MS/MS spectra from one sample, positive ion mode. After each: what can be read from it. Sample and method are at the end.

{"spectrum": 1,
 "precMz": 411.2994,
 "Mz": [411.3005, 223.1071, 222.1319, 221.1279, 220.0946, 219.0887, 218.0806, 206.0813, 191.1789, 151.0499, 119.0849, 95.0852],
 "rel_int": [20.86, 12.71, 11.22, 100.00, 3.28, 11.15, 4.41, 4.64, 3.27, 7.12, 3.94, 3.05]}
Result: Best ion formula, uncertain: C26H39N2O2+. RT 8.6 min.

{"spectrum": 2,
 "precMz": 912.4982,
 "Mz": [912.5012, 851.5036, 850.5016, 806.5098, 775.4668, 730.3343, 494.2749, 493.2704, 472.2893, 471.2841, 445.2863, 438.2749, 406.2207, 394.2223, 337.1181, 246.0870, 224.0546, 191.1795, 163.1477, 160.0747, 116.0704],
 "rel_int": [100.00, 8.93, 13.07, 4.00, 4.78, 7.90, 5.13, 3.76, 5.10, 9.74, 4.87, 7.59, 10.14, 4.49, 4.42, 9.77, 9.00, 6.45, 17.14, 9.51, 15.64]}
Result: Fragments with one fitting formula: 163.1477 C12H19+, 116.0704 C5H10NO2+. RT 8.6 min.

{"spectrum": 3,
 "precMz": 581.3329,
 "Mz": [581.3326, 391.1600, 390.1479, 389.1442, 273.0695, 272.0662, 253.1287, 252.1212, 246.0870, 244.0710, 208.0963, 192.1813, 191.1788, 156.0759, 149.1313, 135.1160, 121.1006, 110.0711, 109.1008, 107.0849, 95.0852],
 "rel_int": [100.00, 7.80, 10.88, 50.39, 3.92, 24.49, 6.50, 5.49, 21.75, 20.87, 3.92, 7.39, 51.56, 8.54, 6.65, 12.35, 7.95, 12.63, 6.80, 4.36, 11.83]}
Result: Fragments with one fitting formula: 109.1008 C8H13+, 95.0852 C7H11+. RT 8.7 min.

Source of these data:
Organism or sample type: Dactylospongia (sponge)
Setting: Solomon Islands
Material: frozen sponge tissue
Extract: dichloromethane-methanol (1:1)
Method: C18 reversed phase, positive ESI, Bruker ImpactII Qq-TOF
Data set: Mass spec data for marine sponges of disparate phylogeny
